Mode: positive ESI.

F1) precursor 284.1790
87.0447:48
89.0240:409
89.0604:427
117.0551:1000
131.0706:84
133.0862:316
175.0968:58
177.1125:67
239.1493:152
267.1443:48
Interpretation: Tentatively Hexaethylene glycol, OCCOCCOCCOCCOCCOCCO (C12H26O7, [M+H]+). What was isolated is the M+1 isotope of that ion. The spectrum may be mixed. RT = 0.8 min Collision energy 27.5.

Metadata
Organism: Homo sapiens
Acquired on: Thermo Q Exactive Orbitrap
This injection: material: Adipocyte spheroids; treatment: adipogenic differentiation cocktail; extract: hexane phase; method: hexane phase; reversed phase C18; positive mode; strain: TERT-hWA; time: day 19
Study: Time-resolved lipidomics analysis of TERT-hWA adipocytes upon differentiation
